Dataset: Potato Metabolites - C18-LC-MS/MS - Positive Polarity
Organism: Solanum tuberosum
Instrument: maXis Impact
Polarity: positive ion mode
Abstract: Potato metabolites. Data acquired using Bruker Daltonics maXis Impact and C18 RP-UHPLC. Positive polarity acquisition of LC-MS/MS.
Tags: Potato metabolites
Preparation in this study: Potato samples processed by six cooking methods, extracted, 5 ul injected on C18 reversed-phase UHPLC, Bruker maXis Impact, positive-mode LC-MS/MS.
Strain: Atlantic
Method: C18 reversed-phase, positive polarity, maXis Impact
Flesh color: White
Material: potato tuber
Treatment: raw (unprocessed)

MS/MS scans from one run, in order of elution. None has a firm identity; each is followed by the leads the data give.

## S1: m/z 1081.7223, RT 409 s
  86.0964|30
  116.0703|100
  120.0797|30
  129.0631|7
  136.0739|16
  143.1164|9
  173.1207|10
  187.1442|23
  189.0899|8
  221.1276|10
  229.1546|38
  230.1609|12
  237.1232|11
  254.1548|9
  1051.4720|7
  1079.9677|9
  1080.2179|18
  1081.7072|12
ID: Small ions: 116.0703 C5H10NO2+, 86.0964 C5H12N+. Often a marker: 86.0964 (leucine or isoleucine immonium); isomers are possible. Formula: undetermined. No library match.

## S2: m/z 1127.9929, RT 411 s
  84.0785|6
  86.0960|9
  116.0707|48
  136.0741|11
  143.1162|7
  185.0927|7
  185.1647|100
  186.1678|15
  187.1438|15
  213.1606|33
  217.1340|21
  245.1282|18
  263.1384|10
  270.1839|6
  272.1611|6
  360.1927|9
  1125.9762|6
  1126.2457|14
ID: Small ions: 116.0707 C5H10NO2+, 86.0960 C5H12N+. Formula: undetermined. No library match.

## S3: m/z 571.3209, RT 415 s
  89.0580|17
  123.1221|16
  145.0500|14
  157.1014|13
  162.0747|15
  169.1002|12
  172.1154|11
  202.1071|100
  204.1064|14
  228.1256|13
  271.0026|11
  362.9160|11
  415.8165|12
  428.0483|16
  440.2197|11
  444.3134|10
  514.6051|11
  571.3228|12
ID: Small ions: 157.1014 C12H13+. Formula: undetermined. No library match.

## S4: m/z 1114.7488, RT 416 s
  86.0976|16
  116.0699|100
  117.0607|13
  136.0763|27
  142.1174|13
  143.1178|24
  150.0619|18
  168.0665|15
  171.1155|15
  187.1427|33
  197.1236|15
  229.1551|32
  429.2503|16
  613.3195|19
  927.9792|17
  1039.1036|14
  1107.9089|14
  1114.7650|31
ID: Small ions: 116.0699 C5H10NO2+, 86.0976 C5H12N+. Often a marker: 86.0976 (leucine or isoleucine immonium); isomers are possible. Formula: undetermined. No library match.

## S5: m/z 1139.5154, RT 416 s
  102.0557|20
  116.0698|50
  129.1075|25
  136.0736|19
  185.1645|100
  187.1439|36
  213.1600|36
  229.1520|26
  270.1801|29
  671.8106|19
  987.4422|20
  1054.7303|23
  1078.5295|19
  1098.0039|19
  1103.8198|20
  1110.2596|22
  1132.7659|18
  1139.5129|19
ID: Small ions: 116.0698 C5H10NO2+, 102.0557 C4H8NO2+. Formula: undetermined. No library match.

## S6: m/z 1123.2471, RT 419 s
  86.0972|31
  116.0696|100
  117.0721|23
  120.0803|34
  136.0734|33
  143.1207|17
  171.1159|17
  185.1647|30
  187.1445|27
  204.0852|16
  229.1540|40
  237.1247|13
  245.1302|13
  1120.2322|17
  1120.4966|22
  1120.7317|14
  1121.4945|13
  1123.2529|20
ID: Small ions: 116.0696 C5H10NO2+, 86.0972 C5H12N+. Often a marker: 86.0972 (leucine or isoleucine immonium); isomers are possible. Formula: undetermined. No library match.

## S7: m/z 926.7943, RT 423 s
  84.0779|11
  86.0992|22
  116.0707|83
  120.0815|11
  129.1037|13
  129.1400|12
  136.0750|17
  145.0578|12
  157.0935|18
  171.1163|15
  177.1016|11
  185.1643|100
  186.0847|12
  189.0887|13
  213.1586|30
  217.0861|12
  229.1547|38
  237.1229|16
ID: Small ions: 120.0815 C8H10N+, 116.0707 C5H10NO2+. Formula: undetermined. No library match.

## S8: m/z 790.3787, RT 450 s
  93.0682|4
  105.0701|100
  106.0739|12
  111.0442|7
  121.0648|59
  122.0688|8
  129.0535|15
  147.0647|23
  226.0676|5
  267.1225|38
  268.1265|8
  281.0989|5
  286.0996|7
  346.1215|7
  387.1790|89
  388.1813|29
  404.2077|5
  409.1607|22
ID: Tentative composition C44H56NO12+. This ion alone may not settle the call.

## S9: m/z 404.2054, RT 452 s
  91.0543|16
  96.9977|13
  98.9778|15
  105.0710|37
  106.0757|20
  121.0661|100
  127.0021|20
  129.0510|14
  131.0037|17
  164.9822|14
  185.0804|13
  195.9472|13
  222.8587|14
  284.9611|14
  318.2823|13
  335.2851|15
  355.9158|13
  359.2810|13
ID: Ion formula C22H30NO6+; adduct and structure open. This scan alone may not settle the call. Much of the strong signal is not assigned to this ion.

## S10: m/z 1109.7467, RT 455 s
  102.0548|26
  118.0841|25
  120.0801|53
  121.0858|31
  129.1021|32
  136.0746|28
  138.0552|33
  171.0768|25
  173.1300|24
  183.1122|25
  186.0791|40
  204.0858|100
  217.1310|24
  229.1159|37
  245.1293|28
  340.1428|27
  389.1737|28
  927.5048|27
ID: Small ions: 121.0858 C5H13O3+, 102.0548 C4H8NO2+. Formula: undetermined. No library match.

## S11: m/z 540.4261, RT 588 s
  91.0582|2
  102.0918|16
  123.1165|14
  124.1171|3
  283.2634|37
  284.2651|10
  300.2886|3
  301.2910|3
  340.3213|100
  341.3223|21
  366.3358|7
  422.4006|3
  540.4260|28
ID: Ion C31H58NO6+, likely [M+H]+ of C31H57NO6; structure open. Likely class: Fatty Acyls.
Ranked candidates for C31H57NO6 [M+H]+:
  CCCCCCCCCCCCCCCC(=O)OCCN1C(C)(C)CC(OC(=O)CCC(=O)O)CC1(C)C (in silico): 23%
  not listed: 77%

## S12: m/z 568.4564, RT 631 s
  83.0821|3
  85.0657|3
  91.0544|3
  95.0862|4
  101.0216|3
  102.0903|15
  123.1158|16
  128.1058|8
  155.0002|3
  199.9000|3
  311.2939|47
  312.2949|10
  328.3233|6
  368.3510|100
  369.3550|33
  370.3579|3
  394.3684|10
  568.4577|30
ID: Ion C33H62NO6+, likely [M+H]+ of C33H61NO6; structure open. This scan alone may not settle the call.
Ranked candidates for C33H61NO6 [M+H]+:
  CCCCCCCCCCCCCCCCCC(=O)OCCN1C(C)(C)CC(OC(=O)CCC(=O)O)CC1(C)C (in silico): 16%
  not listed: 84%

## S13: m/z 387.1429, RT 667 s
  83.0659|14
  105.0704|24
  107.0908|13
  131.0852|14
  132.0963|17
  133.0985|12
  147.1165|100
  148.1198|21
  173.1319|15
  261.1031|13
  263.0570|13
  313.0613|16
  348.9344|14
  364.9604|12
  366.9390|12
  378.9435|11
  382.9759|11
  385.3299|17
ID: Small ions: 147.1165 C11H15+, 131.0852 C10H11+, 105.0704 C8H9+. Formula: undetermined. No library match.

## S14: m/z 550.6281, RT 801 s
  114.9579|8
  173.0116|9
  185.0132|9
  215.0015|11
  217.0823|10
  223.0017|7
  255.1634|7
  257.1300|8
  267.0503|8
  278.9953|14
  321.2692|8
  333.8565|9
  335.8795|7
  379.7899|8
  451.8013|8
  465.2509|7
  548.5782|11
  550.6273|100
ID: Tentative composition C38H80N+.
